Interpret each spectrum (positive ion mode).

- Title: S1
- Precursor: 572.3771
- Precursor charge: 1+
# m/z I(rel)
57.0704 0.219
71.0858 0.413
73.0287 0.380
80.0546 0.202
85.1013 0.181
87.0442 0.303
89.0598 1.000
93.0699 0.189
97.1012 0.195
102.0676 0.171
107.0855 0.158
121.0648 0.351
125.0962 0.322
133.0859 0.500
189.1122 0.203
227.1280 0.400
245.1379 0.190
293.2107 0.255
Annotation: Ion formula probably C30H54NO9+. This spectrum alone may not be enough to confirm it. Elutes at 253 s.
Peak assignments: 57.0704 = C4H9+ | 71.0858 = C5H11+ | 73.0287 = C3H5O2+ | 85.1013 = C6H13+ | 87.0442 = C4H7O2+ | 89.0598 = C4H9O2+ | 93.0699 = C7H9+ | 97.1012 = C7H13+ | 107.0855 = C8H11+ | 121.0648 = C8H9O+ | 133.0859 = C6H13O3+ | 189.1122 = C9H17O4+ | 227.1280 = C12H19O4+ | 245.1379 = C12H21O5+ | 293.2107 = C18H29O3+

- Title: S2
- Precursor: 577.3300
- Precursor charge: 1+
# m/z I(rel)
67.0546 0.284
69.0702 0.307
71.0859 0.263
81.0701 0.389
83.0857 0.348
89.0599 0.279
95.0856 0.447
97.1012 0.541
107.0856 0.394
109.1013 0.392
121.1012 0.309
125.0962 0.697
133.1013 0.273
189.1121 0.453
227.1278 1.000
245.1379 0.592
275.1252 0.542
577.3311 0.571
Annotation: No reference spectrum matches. Ranked ion formulas (unconfirmed): C32H50O7P+ 0.15. Small ions: 133.1013 C10H13+, 109.1013 C8H13+, 107.0856 C8H11+, 97.1012 C7H13+, 95.0856 C7H11+, 89.0599 C4H9O2+, 83.0857 C6H11+, 81.0701 C6H9+, 71.0859 C5H11+, 69.0702 C5H9+, 67.0546 C5H7+. Often a marker: 89.0599 (polyethylene glycol unit); isomers are possible. Elutes at 247 s.

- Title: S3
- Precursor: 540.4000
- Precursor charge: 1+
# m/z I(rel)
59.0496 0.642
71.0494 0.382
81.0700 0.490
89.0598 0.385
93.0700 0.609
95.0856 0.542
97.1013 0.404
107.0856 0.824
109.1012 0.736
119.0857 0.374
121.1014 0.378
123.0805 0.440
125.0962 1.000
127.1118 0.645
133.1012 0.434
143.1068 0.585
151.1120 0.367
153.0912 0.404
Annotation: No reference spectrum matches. Ranked ion formulas (unconfirmed): C29H54N3O6+ 0.15. Small ions: 133.1012 C10H13+, 119.0857 C9H11+, 109.1012 C8H13+, 107.0856 C8H11+, 97.1013 C7H13+, 95.0856 C7H11+, 93.0700 C7H9+, 89.0598 C4H9O2+, 81.0700 C6H9+, 59.0496 C3H7O+. Often a marker: 89.0598 (polyethylene glycol unit); isomers are possible. Elutes at 245 s.

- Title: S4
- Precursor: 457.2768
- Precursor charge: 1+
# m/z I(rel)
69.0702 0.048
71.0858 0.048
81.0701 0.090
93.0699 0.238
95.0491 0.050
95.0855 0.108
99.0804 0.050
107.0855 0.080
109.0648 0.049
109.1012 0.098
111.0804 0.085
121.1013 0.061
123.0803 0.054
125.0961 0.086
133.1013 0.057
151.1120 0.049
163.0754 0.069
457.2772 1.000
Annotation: Likely Bis[2-(2-butoxyethoxy)ethyl] hexandioate, CCCCOCCOCCOC(=O)CCCCC(=O)OCCOCCOCCCC or a close isomer (C22H42O8, [M+Na]+). Another ion of the same compound would help confirm this. Elutes at 251 s.
Peak assignments: 69.0702 = C5H9+ | 71.0858 = C5H11+ | 81.0701 = C6H9+ | 93.0699 = C7H9+ | 95.0491 = C6H7O+ | 95.0855 = C7H11+ | 99.0804 = C6H11O+ | 107.0855 = C8H11+ | 109.0648 = C7H9O+ | 109.1012 = C8H13+ | 111.0804 = C7H11O+ | 133.1013 = C10H13+ | 151.1120 = C10H15O+ | 163.0754 = C10H11O2+ | 457.2772 = C22H42NaO8+ (precursor)

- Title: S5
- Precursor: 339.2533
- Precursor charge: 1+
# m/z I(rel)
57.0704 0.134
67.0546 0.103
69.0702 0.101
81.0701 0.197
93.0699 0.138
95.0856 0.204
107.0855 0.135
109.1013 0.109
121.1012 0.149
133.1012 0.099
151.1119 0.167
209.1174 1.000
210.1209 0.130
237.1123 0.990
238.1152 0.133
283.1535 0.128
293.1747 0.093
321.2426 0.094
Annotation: C20H35O4+; most likely C20H34O4 as [M+H]+. No structure assigned. Elutes at 248 s.
Peak assignments: 57.0704 = C4H9+ | 67.0546 = C5H7+ | 69.0702 = C5H9+ | 81.0701 = C6H9+ | 93.0699 = C7H9+ | 95.0856 = C7H11+ | 107.0855 = C8H11+ | 109.1013 = C8H13+ | 133.1012 = C10H13+ | 151.1119 = C10H15O+ | 209.1174 = C12H17O3+ | 321.2426 = C20H33O3+

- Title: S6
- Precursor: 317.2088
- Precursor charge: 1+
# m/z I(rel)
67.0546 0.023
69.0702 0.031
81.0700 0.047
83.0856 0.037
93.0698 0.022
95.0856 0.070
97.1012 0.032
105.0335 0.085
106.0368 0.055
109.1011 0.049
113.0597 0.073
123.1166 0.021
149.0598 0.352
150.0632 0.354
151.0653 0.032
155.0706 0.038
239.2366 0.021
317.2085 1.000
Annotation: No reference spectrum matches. Formula: undetermined. Small ions: 123.1166 C9H15+, 109.1011 C8H13+, 97.1012 C7H13+, 95.0856 C7H11+, 93.0698 C7H9+, 83.0856 C6H11+, 81.0700 C6H9+, 69.0702 C5H9+, 67.0546 C5H7+. Elutes at 251 s.

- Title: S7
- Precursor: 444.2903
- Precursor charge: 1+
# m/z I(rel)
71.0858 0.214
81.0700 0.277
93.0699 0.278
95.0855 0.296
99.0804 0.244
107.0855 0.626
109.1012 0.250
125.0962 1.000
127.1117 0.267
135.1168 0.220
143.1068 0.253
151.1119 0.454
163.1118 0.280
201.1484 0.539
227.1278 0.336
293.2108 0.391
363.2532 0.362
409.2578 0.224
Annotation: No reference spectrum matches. Formula: undetermined. Small ions: 135.1168 C10H15+, 109.1012 C8H13+, 107.0855 C8H11+, 95.0855 C7H11+, 93.0699 C7H9+, 81.0700 C6H9+, 71.0858 C5H11+. Elutes at 249 s.

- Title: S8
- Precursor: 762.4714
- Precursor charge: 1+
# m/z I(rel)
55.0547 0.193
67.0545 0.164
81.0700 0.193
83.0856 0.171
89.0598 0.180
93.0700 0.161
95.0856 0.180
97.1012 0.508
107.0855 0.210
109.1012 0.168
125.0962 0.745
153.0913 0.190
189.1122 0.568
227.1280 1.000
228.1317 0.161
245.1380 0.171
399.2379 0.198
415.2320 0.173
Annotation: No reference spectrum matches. Formula: undetermined. Small ions: 109.1012 C8H13+, 107.0855 C8H11+, 97.1012 C7H13+, 95.0856 C7H11+, 93.0700 C7H9+, 89.0598 C4H9O2+, 83.0856 C6H11+, 81.0700 C6H9+, 67.0545 C5H7+, 55.0547 C4H7+. Often a marker: 89.0598 (polyethylene glycol unit); isomers are possible. Elutes at 247 s.

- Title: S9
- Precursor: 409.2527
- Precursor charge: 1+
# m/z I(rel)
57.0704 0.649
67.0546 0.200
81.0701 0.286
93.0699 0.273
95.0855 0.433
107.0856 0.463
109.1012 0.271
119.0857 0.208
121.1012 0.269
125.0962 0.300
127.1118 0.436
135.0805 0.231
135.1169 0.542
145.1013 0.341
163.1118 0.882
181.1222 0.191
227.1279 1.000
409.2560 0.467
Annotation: Ion formula probably C21H38NaO6+. Another ion of the same compound would help confirm this. Elutes at 248 s.
Peak assignments: 57.0704 = C4H9+ | 67.0546 = C5H7+ | 81.0701 = C6H9+ | 93.0699 = C7H9+ | 95.0855 = C7H11+ | 107.0856 = C8H11+ | 109.1012 = C8H13+ | 119.0857 = C9H11+ | 127.1118 = C8H15O+ | 135.1169 = C10H15+ | 145.1013 = C11H13+ | 163.1118 = C11H15O+ | 181.1222 = C11H17O2+ | 227.1279 = C12H19O4+ | 409.2560 = C21H38NaO6+ (precursor)

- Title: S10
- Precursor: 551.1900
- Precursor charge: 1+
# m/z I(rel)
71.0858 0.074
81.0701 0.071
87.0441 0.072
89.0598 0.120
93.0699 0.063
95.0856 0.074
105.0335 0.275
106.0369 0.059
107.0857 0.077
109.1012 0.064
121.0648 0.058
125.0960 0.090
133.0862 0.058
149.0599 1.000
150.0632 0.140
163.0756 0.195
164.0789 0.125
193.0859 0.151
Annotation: Ion formula C30H31O10+; adduct and structure open. This scan alone may not settle the call. Elutes at 250 s.
Peak assignments: 71.0858 = C5H11+ | 81.0701 = C6H9+ | 87.0441 = C4H7O2+ | 89.0598 = C4H9O2+ | 93.0699 = C7H9+ | 95.0856 = C7H11+ | 105.0335 = C7H5O+ | 107.0857 = C8H11+ | 109.1012 = C8H13+ | 121.0648 = C8H9O+ | 133.0862 = C6H13O3+ | 149.0599 = C9H9O2+ | 163.0756 = C10H11O2+ | 193.0859 = C11H13O3+

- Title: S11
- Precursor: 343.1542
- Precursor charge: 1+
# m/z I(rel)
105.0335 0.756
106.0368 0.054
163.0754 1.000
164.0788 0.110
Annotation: Tentatively Di(propylene glycol) dibenzoate, CC(COCC(C)OC(=O)c1ccccc1)OC(=O)c1ccccc1 (C20H22O5, [M+H]+). Likely class: Benzene and substituted derivatives. Elutes at 249 s.
Possible structures for C20H22O5 [M+H]+ (probability): Di(propylene glycol) dibenzoate, CC(COCC(C)OC(=O)c1ccccc1)OC(=O)c1ccccc1 (0.61) | 2-(2-benzoyloxypropoxy)propyl benzoate, CC(COC(=O)c1ccccc1)OCC(C)OC(=O)c1ccccc1 (0.11) | 3-(3-benzoyloxypropoxy)propyl benzoate, O=C(OCCCOCCCOC(=O)c1ccccc1)c1ccccc1 (0.10) | 2-(1-benzoyloxypropan-2-yloxy)propyl benzoate, CC(COC(=O)c1ccccc1)OC(C)COC(=O)c1ccccc1 (0.09) | not listed (0.09)
Peak assignments: 105.0335 = C7H5O+ | 163.0754 = C10H11O2+

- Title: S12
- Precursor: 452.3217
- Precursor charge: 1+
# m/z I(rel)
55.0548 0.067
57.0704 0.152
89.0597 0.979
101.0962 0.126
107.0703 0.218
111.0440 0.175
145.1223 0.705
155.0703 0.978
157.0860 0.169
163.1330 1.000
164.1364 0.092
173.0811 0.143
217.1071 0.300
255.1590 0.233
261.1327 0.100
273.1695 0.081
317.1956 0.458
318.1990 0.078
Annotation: [M+NH4]+ of C22H42O8, probably Bis[2-(2-butoxyethoxy)ethyl] hexandioate, CCCCOCCOCCOC(=O)CCCCC(=O)OCCOCCOCCCC. Elutes at 251 s.
Possible structures for C22H42O8 [M+NH4]+ (probability): Bis[2-(2-butoxyethoxy)ethyl] hexandioate, CCCCOCCOCCOC(=O)CCCCC(=O)OCCOCCOCCCC (0.70) | bis[2-(2-butoxyethoxy)ethyl] 2-propylpropanedioate, CCCCOCCOCCOC(=O)C(CCC)C(=O)OCCOCCOCCCC (0.03) | not listed (0.27)
Peak assignments: 55.0548 = C4H7+ | 57.0704 = C4H9+ (piece *CCCC) | 89.0597 = C4H9O2+ | 101.0962 = C6H13O+ (piece *CCOCCCC) | 107.0703 = C4H11O3+ | 111.0440 = C6H7O2+ | 145.1223 = C8H17O2+ (piece *CCOCCOCCCC) | 155.0703 = C8H11O3+ | 157.0860 = C8H13O3+ | 163.1330 = C8H19O3+ (piece *OCCOCCOCCCC) | 173.0811 = C8H13O4+ | 217.1071 = C10H17O5+

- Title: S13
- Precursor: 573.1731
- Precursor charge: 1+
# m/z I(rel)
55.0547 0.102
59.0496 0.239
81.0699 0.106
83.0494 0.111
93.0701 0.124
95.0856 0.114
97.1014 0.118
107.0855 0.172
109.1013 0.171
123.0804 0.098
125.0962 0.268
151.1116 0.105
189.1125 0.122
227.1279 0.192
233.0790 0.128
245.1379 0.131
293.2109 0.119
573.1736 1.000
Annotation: C30H30NaO10+; most likely C30H30O10 as [M+Na]+. No structure assigned. This scan alone may not settle the call. Elutes at 250 s.
Possible structures for C30H30O10 [M+Na]+ (probability): O=C(OCCOCCOC(=O)c1ccccc1C(=O)OCCOCCOC(=O)c1ccccc1)c1ccccc1 (in silico) (0.16) | not listed (0.84)
Peak assignments: 55.0547 = C4H7+ | 59.0496 = C3H7O+ | 81.0699 = C6H9+ | 83.0494 = C5H7O+ | 93.0701 = C7H9+ | 95.0856 = C7H11+ | 97.1014 = C7H13+ | 107.0855 = C8H11+ | 109.1013 = C8H13+ | 151.1116 = C10H15O+ | 189.1125 = C9H17O4+ | 227.1279 = C12H19O4+ | 233.0790 = C11H14NaO4+ | 245.1379 = C12H21O5+ | 573.1736 = C30H30NaO10+ (precursor)

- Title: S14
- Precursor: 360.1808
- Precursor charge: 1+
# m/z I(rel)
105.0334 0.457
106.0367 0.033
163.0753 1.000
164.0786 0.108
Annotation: Tentatively Di(propylene glycol) dibenzoate, CC(COCC(C)OC(=O)c1ccccc1)OC(=O)c1ccccc1 (C20H22O5, [M+NH4]+). Elutes at 247 s.
Possible structures for C20H22O5 [M+NH4]+ (probability): Di(propylene glycol) dibenzoate, CC(COCC(C)OC(=O)c1ccccc1)OC(=O)c1ccccc1 (0.63) | 2-(2-benzoyloxypropoxy)propyl benzoate, CC(COC(=O)c1ccccc1)OCC(C)OC(=O)c1ccccc1 (0.14) | 2-(1-benzoyloxypropan-2-yloxy)propyl benzoate, CC(COC(=O)c1ccccc1)OC(C)COC(=O)c1ccccc1 (0.06) | 3-(3-benzoyloxypropoxy)propyl benzoate, O=C(OCCCOCCCOC(=O)c1ccccc1)c1ccccc1 (0.04) | not listed (0.13)
Peak assignments: 105.0334 = C7H5O+ | 163.0753 = C10H11O2+

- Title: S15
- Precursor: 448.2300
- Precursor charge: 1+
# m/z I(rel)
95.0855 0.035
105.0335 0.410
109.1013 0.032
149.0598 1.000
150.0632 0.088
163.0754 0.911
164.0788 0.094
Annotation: C24H34NO7+; most likely C24H30O7 as [M+NH4]+. No structure assigned. Likely class: Benzene and substituted derivatives. Elutes at 252 s.
Peak assignments: 105.0335 = C7H5O+ | 149.0598 = C9H9O2+ | 163.0754 = C10H11O2+

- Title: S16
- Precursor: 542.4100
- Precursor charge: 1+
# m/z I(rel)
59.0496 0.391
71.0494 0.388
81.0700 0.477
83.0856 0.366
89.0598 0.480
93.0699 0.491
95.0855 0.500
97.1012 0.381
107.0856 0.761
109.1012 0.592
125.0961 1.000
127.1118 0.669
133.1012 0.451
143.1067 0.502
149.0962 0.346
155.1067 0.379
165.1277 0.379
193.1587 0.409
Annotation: Tentatively Pseudodehydrothyrsiferol, C=C(CCC(O)C1(C)CCC(C(C)(C)O)O1)C1CCC2OC(C3(C)CCC(C(C)(C)O)O3)CCC2(C)O1 or a related isomer (C30H52O7, [M+NH4]+). Likely class: Prenol lipids. Elutes at 250 s.
Possible structures for C30H52O7 [M+NH4]+ (probability): Pseudodehydrothyrsiferol, C=C(CCC(O)C1(C)CCC(C(C)(C)O)O1)C1CCC2OC(C3(C)CCC(C(C)(C)O)O3)CCC2(C)O1 (0.29) | CC(CO)C1CCC(C)(C2CCC(C)(C3CCC(C4(C)CCC(C5(C)CCC(C(C)(C)O)O5)O4)O3)O2)O1 (0.06) | not listed (0.65)
Peak assignments: 59.0496 = C3H7O+ | 71.0494 = C4H7O+ | 81.0700 = C6H9+ | 83.0856 = C6H11+ | 93.0699 = C7H9+ | 95.0855 = C7H11+ | 97.1012 = C7H13+ | 107.0856 = C8H11+ | 109.1012 = C8H13+ | 127.1118 = C8H15O+ | 133.1012 = C10H13+ | 143.1067 = C8H15O2+ | 149.0962 = C10H13O+ | 155.1067 = C9H15O2+ | 165.1277 = C11H17O+ | 193.1587 = C13H21O+

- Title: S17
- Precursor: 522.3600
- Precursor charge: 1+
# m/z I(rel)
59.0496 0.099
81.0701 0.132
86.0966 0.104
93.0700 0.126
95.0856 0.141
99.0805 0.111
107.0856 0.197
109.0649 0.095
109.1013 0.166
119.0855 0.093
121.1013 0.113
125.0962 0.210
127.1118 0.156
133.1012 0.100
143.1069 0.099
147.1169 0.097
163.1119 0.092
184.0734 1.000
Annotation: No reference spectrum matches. Ranked ion formulas (unconfirmed): C30H52NO4S+ 0.31. Small ions: 147.1169 C11H15+, 133.1012 C10H13+, 119.0855 C9H11+, 109.1013 C8H13+, 107.0856 C8H11+, 95.0856 C7H11+, 93.0700 C7H9+, 86.0966 C5H12N+, 81.0701 C6H9+, 59.0496 C3H7O+. Elutes at 246 s.

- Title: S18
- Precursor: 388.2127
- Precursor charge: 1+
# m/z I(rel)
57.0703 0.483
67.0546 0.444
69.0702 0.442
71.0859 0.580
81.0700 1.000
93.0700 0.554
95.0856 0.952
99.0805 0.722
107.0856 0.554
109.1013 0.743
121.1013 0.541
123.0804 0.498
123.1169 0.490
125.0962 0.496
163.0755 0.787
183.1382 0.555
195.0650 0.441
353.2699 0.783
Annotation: Ion formula C22H30NO5+; adduct and structure open. This scan alone may not settle the call. Elutes at 249 s.
Peak assignments: 57.0703 = C4H9+ | 67.0546 = C5H7+ | 69.0702 = C5H9+ | 71.0859 = C5H11+ | 81.0700 = C6H9+ | 93.0700 = C7H9+ | 95.0856 = C7H11+ | 99.0805 = C6H11O+ | 107.0856 = C8H11+ | 109.1013 = C8H13+ | 123.1169 = C9H15+ | 163.0755 = C10H11O2+ | 183.1382 = C11H19O2+ | 195.0650 = C10H11O4+

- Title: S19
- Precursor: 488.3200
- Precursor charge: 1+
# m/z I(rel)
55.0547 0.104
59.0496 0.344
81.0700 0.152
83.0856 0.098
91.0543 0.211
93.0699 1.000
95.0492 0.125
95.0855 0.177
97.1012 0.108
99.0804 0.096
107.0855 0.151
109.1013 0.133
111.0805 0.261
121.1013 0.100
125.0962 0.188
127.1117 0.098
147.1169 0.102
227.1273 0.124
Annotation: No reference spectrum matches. Ranked ion formulas (unconfirmed): C25H46NO8+ 0.26. Small ions: 147.1169 C11H15+, 109.1013 C8H13+, 107.0855 C8H11+, 97.1012 C7H13+, 95.0855 C7H11+, 93.0699 C7H9+, 91.0543 C7H7+, 83.0856 C6H11+, 81.0700 C6H9+, 59.0496 C3H7O+, 55.0547 C4H7+. Often a marker: 91.0543 (benzyl or tropylium); isomers are possible. Elutes at 246 s.

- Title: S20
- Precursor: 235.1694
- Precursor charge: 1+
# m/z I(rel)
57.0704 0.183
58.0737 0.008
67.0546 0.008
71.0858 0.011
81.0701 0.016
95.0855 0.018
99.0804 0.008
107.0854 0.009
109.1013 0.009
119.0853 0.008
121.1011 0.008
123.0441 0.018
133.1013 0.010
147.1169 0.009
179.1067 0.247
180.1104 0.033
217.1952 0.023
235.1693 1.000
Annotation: [M+H]+ of C15H22O2, probably 3,5-Ditert-butyl-4-hydroxybenzaldehyde, CC(C)(C)c1cc(C=O)cc(C(C)(C)C)c1O. Elutes at 246 s.
Possible structures for C15H22O2 [M+H]+ (probability): 3,5-Ditert-butyl-4-hydroxybenzaldehyde, CC(C)(C)c1cc(C=O)cc(C(C)(C)C)c1O (0.85) | 3,5-Di-tert-butylsalicylaldehyde, CC(C)(C)c1cc(C=O)c(O)c(C(C)(C)C)c1 (0.06) | not listed (0.09)
Peak assignments: 57.0704 = C4H9+ (piece *C(C)(C)C) | 71.0858 = C5H11+ | 81.0701 = C6H9+ | 95.0855 = C7H11+ | 123.0441 = C7H7O2+ | 133.1013 = C10H13+ | 179.1067 = C11H15O2+ (piece *c1cc(C=O)cc(C(C)(C)C)c1O) | 235.1693 = C15H23O2+ (precursor)

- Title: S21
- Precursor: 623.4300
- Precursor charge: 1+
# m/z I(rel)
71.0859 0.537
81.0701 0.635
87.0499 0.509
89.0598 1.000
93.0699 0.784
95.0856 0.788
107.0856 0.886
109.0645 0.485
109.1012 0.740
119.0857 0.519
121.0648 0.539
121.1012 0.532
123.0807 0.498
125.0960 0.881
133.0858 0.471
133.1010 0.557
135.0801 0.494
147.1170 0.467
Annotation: Ion formula probably C39H59O6+. This scan alone may not settle the call. Elutes at 249 s.
Peak assignments: 71.0859 = C5H11+ | 81.0701 = C6H9+ | 93.0699 = C7H9+ | 95.0856 = C7H11+ | 107.0856 = C8H11+ | 109.0645 = C7H9O+ | 109.1012 = C8H13+ | 119.0857 = C9H11+ | 121.0648 = C8H9O+ | 133.1010 = C10H13+ | 147.1170 = C11H15+

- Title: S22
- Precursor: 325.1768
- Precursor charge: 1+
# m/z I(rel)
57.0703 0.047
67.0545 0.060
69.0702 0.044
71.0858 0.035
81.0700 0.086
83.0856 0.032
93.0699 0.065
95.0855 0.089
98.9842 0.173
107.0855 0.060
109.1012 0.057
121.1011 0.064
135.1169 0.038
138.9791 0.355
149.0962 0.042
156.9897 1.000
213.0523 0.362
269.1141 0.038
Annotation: C14H30O6P+; most likely C14H29O6P as [M+H]+. No structure assigned. Elutes at 246 s.
Peak assignments: 57.0703 = C4H9+ | 67.0545 = C5H7+ | 69.0702 = C5H9+ | 81.0700 = C6H9+ | 93.0699 = C7H9+ | 95.0855 = C7H11+ | 98.9842 = H4O4P+ | 107.0855 = C8H11+ | 109.1012 = C8H13+ | 138.9791 = C2H4O5P+ | 149.0962 = C10H13O+ | 156.9897 = C2H6O6P+ | 213.0523 = C6H14O6P+

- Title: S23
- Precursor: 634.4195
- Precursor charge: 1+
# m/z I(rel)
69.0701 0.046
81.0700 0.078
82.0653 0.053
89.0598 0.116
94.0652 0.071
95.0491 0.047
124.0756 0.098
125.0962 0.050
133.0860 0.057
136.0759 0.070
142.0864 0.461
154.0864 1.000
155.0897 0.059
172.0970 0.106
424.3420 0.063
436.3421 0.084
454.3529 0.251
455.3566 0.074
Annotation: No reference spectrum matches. Formula: undetermined. Small ions: 94.0652 C6H8N+, 89.0598 C4H9O2+, 82.0653 C5H8N+, 81.0700 C6H9+. Elutes at 247 s.

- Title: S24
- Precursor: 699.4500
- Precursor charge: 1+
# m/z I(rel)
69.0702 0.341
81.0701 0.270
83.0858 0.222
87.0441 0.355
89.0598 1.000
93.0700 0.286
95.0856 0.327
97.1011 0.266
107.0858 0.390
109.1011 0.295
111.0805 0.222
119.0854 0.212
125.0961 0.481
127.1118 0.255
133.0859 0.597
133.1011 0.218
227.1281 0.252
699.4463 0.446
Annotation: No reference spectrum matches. Ranked ion formulas (unconfirmed): C34H67O14+ 0.08. Small ions: 133.1011 C10H13+, 119.0854 C9H11+, 109.1011 C8H13+, 107.0858 C8H11+, 97.1011 C7H13+, 95.0856 C7H11+, 93.0700 C7H9+, 89.0598 C4H9O2+, 87.0441 C4H7O2+, 83.0858 C6H11+, 81.0701 C6H9+, 69.0702 C5H9+. Often a marker: 89.0598 (polyethylene glycol unit); isomers are possible. Elutes at 248 s.

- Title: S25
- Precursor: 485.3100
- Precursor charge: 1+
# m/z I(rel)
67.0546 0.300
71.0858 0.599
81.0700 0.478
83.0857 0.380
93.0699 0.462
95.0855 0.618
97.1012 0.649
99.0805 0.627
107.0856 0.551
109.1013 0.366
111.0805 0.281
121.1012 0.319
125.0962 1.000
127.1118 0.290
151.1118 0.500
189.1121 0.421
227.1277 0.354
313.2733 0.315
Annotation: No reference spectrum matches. Ranked ion formulas (unconfirmed): C26H45O8+ 0.50. If right, neutral C26H44O8, [M+H]+. Under C26H45O8+: main product ions: 313.2733 C19H37O3+, 227.1277 C12H19O4+, 189.1121 C9H17O4+, 151.1118 C10H15O+, 127.1118 C8H15O+, 111.0805 C7H11O+, 109.1013 C8H13+, 107.0856 C8H11+, 99.0805 C6H11O+, 97.1012 C7H13+, 95.0855 C7H11+, 93.0699 C7H9+, 83.0857 C6H11+, 81.0700 C6H9+, 71.0858 C5H11+, 67.0546 C5H7+. Elutes at 251 s.

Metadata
Organism: Homo sapiens
Acquired on: Q Exactive
Study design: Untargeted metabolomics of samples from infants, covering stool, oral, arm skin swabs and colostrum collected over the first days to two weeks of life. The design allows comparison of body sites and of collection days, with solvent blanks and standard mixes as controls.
Extract: ethanol-water (9:1)
Material: oral cavity swab
Time: day 0
Method: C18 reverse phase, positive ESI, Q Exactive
Keywords: SEED, untargeted metabolomics, fecal
Repository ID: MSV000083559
